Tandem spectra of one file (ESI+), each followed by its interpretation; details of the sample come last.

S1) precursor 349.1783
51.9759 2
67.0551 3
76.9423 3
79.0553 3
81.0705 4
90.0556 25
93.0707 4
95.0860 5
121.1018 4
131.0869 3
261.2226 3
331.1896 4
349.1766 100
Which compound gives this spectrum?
Fragments with one fitting formula: 121.1018 C9H13+, 95.0860 C7H11+, 93.0707 C7H9+, 90.0556 C3H8NO2+, 81.0705 C6H9+. No formula scored well. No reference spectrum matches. Retention time: 19.2 min.

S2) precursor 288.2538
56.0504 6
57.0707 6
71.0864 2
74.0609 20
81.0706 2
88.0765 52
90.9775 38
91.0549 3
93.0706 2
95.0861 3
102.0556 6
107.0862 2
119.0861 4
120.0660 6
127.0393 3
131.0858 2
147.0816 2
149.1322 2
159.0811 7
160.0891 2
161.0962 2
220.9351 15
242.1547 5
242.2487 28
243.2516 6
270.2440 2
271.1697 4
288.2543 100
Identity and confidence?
[M+H]+ of C16H33NO3; a weak lead is CCCCCCCCCCCCCNC(CO)C(=O)O or something close to it. Retention time: 19.2 min.
Peaks: 56.0504 C3H6N+; 57.0707 C4H9+; 71.0864 C5H11+; 74.0609 C3H8NO+; 88.0765 C4H10NO+; 91.0549 C7H7+; 93.0706 C7H9+; 95.0861 C7H11+; 102.0556 C4H8NO2+; 119.0861 C9H11+; 120.0660 C4H10NO3+; 242.2487 C15H32NO+; 270.2440 C16H32NO2+; 288.2543 C16H34NO3+ precursor

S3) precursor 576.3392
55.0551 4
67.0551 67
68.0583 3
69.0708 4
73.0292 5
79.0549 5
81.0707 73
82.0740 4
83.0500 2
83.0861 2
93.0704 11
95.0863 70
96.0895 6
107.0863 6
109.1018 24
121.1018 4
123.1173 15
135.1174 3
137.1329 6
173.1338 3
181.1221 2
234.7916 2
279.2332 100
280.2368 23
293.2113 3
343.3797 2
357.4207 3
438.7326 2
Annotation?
Tentative composition C28H50NO11+. This ion alone may not settle the call. Retention time: 19.3 min.
Peaks: 55.0551 C4H7+; 67.0551 C5H7+; 69.0708 C5H9+; 73.0292 C3H5O2+; 79.0549 C6H7+; 81.0707 C6H9+; 93.0704 C7H9+; 95.0863 C7H11+; 107.0863 C8H11+; 109.1018 C8H13+; 123.1173 C9H15+; 137.1329 C10H17+; 279.2332 C18H31O2+

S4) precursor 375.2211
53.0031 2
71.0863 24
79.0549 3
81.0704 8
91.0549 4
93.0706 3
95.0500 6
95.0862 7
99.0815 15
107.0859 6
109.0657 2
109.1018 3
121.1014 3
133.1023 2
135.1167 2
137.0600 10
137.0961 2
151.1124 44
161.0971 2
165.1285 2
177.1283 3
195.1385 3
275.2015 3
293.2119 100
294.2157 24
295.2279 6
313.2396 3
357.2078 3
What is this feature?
Fragments with one fitting formula: 151.1124 C10H15O+, 107.0859 C8H11+, 99.0815 C6H11O+, 95.0862 C7H11+, 95.0500 C6H7O+, 81.0704 C6H9+, 71.0863 C5H11+. Ranked ion formulas (unconfirmed): C19H35O5S+, score 0.28. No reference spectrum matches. Retention time: 19.1 min.

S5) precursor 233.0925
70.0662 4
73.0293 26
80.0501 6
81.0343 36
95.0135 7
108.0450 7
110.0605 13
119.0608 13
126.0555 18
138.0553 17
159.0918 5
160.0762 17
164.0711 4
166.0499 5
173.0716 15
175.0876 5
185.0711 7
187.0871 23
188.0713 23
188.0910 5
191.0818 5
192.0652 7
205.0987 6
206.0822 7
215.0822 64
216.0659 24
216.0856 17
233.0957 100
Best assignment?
Losses from the precursor: NH3 to 216.0659, H2O to 215.0822, CH3NO to 188.0713, CH2O2 to 187.0871. Fragments with one fitting formula: 160.0762 C10H10NO+, 138.0553 C7H8NO2+, 126.0555 C6H8NO2+, 119.0608 C7H7N2+, 110.0605 C6H8NO+, 108.0450 C6H6NO+, 95.0135 C5H3O2+, 81.0343 C5H5O+, 80.0501 C5H6N+. No formula scored well. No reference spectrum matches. Retention time: 19.0 min.

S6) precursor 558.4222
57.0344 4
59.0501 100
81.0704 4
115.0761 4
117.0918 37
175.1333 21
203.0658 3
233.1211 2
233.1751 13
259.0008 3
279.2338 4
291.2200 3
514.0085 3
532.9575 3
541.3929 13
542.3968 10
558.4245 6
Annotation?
Likely PPG (9), CC(O)COC(C)COC(C)COC(C)COC(C)COC(C)COC(C)COC(C)COC(C)CO (C27H56O10, [M+NH4]+). Likely class: Organooxygen compounds. Retention time: 19.0 min.
Possible structures for C27H56O10 [M+NH4]+ (probability): PPG (9), CC(O)COC(C)COC(C)COC(C)COC(C)COC(C)COC(C)COC(C)COC(C)CO (0.85); other (0.15)
Peaks: 59.0501 C3H7O+; 81.0704 C6H9+; 115.0761 C6H11O2+; 117.0918 C6H13O2+; 175.1333 C9H19O3+; 233.1751 C12H25O4+; 279.2338 C18H31O2+; 558.4245 C27H60NO10+ precursor

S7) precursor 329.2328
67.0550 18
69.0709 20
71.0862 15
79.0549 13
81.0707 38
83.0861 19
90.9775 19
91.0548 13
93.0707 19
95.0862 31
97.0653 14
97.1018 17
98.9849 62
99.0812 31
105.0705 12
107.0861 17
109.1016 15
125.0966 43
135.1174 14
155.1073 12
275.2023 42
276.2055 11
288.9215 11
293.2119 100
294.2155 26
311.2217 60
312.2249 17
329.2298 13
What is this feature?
A weak lead: FA 18:2;O3, C18H32O5, [M+H]+. Retention time: 19.0 min.
Peaks: 67.0550 C5H7+; 69.0709 C5H9+; 71.0862 C5H11+; 79.0549 C6H7+; 81.0707 C6H9+; 83.0861 C6H11+; 91.0548 C7H7+; 93.0707 C7H9+; 95.0862 C7H11+; 97.0653 C6H9O+; 97.1018 C7H13+; 99.0812 C6H11O+; 105.0705 C8H9+; 107.0861 C8H11+; 109.1016 C8H13+; 125.0966 C8H13O+; 135.1174 C10H15+; 155.1073 C9H15O2+; 275.2023 C18H27O2+; 293.2119 C18H29O3+

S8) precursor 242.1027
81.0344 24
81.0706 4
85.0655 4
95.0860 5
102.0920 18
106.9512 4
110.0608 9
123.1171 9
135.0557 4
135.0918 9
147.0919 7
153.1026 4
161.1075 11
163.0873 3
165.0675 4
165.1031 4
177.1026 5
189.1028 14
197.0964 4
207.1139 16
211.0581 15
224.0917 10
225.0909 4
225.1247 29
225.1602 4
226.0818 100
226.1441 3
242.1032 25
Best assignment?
Fragments with one fitting formula: 110.0608 C6H8NO+, 102.0920 C5H12NO+, 81.0344 C5H5O+. No formula scored well. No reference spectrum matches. Retention time: 19.2 min.

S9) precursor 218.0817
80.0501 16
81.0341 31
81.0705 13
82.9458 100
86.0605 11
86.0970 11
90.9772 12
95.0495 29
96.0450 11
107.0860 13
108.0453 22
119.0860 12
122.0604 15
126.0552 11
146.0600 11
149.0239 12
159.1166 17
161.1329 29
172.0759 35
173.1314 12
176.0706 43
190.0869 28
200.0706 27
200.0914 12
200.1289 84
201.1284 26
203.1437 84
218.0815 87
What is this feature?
Tentative composition C12H12NO3+. This spectrum alone may not be enough to confirm it. Retention time: 19.3 min.

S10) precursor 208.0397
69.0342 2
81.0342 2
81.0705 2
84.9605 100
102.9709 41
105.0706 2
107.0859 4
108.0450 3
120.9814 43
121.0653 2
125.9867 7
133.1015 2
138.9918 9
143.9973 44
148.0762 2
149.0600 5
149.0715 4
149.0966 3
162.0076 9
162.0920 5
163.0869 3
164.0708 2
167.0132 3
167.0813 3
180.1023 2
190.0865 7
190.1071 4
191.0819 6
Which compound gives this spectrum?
Probably not a sample metabolite as such: calcium adduct ion, CaC7H10N3O2+. Retention time: 19.0 min.

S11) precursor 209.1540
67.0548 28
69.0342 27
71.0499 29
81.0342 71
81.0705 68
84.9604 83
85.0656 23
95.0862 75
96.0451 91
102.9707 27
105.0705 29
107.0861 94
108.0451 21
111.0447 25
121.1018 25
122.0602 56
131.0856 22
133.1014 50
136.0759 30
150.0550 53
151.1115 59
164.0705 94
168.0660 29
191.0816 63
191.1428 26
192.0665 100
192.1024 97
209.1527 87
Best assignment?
Fragments with one fitting formula: 133.1014 C10H13+, 121.1018 C9H13+, 111.0447 C6H7O2+, 107.0861 C8H11+, 105.0705 C8H9+, 95.0862 C7H11+, 85.0656 C5H9O+, 81.0705 C6H9+, 81.0342 C5H5O+, 71.0499 C4H7O+, 69.0342 C4H5O+, 67.0548 C5H7+. No formula scored well. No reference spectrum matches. Retention time: 19.1 min.

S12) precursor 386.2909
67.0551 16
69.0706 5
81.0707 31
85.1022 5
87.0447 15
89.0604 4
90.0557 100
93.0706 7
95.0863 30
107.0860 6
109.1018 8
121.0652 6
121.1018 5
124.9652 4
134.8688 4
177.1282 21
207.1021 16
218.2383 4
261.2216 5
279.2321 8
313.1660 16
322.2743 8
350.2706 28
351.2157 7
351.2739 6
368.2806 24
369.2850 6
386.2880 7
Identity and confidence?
A weak lead: FA 18:1;O2 amide of alanine, C21H39NO5, [M+H]+. Retention time: 19.1 min.
Peaks: 67.0551 C5H7+; 69.0706 C5H9+; 81.0707 C6H9+; 85.1022 C6H13+; 87.0447 C4H7O2+; 90.0557 C3H8NO2+; 93.0706 C7H9+; 95.0863 C7H11+; 107.0860 C8H11+; 109.1018 C8H13+; 121.0652 C8H9O+; 121.1018 C9H13+; 177.1282 C12H17O+; 207.1021 C12H15O3+; 350.2706 C21H36NO3+; 368.2806 C21H38NO4+; 386.2880 C21H40NO5+ precursor

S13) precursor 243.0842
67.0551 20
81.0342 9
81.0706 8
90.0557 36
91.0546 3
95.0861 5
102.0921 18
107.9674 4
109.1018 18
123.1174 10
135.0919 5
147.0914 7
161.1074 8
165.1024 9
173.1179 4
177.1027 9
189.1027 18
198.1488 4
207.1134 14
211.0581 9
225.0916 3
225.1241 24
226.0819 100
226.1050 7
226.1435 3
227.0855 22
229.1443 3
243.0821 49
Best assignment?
Fragments with one fitting formula: 90.0557 C3H8NO2+, 81.0706 C6H9+, 81.0342 C5H5O+. No formula scored well. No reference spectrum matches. Retention time: 19.2 min.

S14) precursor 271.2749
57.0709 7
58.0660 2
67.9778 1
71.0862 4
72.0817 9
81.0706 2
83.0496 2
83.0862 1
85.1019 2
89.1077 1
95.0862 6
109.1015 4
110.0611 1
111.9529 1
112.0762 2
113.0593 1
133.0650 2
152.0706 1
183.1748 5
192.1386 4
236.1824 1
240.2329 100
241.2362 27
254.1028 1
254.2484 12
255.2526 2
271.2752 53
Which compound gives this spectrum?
[M+H]+ of C16H34N2O; a weak lead is N-[3-(methylamino)propyl]dodecanamide, CCCCCCCCCCCC(=O)NCCCNC or something close to it. Retention time: 19.1 min.
Possible structures for C16H34N2O [M+H]+ (probability): N-[3-(methylamino)propyl]dodecanamide, CCCCCCCCCCCC(=O)NCCCNC (0.63); other (0.37)
Peaks: 57.0709 C4H9+; 72.0817 C4H10N+; 95.0862 C7H11+; 109.1015 C8H13+; 183.1748 C12H23O+; 240.2329 C15H30NO+; 254.2484 C16H32NO+; 271.2752 C16H35N2O+ precursor

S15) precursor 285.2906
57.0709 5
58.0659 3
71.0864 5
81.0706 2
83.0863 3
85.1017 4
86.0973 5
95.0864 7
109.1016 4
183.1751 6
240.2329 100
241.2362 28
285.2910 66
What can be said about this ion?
Likely N-[3-(Dimethylamino)propyl]dodecanamide, CCCCCCCCCCCC(=O)NCCCN(C)C or a close isomer (C17H36N2O, [M+H]+). Likely class: Fatty Acyls. Retention time: 19.3 min.
Possible structures for C17H36N2O [M+H]+ (probability): N-[3-(Dimethylamino)propyl]dodecanamide, CCCCCCCCCCCC(=O)NCCCN(C)C (0.89); other (0.11)
Peaks: 57.0709 C4H9+; 71.0864 C5H11+; 86.0973 C5H12N+; 95.0864 C7H11+; 109.1016 C8H13+; 183.1751 C12H23O+; 240.2329 C15H30NO+; 285.2910 C17H37N2O+ precursor

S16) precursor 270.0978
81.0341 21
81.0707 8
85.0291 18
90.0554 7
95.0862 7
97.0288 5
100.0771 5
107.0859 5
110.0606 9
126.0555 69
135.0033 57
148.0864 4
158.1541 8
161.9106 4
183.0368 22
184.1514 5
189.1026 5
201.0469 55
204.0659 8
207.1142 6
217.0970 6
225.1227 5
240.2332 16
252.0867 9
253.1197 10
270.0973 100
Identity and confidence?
Tentative composition C12H16NO6+. This spectrum alone may not be enough to confirm it. Retention time: 19.1 min.

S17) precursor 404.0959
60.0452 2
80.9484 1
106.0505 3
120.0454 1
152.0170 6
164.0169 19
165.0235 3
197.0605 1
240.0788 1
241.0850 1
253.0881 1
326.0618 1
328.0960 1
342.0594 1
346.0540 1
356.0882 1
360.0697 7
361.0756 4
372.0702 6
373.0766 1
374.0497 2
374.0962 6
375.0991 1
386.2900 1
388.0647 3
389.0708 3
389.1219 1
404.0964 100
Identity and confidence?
Tentative composition C23H18NO4S+. Retention time: 19.2 min.
Peaks: 60.0452 C2H6NO+; 106.0505 C3H8NO3+; 120.0454 C7H6NO+; 152.0170 C7H6NOS+; 164.0169 C8H6NOS+; 197.0605 C13H9O2+; 253.0881 C16H13O3+; 342.0594 C21H12NO2S+; 346.0540 C20H12NO3S+; 360.0697 C21H14NO3S+; 372.0702 C22H14NO3S+; 374.0497 C21H12NO4S+; 388.0647 C22H14NO4S+; 404.0964 C23H18NO4S+ precursor

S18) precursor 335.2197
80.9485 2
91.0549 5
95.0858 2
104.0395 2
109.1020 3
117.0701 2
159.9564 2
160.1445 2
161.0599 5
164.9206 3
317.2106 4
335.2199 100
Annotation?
Likely formula C18H32O4 ([M+Na]+, ion C18H32NaO4+). Retention time: 19.0 min.

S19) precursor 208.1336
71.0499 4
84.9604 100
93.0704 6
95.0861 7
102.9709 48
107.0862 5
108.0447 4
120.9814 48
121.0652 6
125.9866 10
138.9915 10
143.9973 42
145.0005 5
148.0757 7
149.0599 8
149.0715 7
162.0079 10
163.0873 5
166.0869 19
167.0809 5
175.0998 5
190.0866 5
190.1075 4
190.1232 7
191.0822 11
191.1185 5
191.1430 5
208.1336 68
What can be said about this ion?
Tentative composition C12H18NO2+. This spectrum alone may not be enough to confirm it. Some main peaks are unassigned, so the spectrum may be mixed. Retention time: 19.2 min.

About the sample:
Sample origin: Cyrtopodium glutiniferum
Acquired on: Q Exactive Plus
Preparation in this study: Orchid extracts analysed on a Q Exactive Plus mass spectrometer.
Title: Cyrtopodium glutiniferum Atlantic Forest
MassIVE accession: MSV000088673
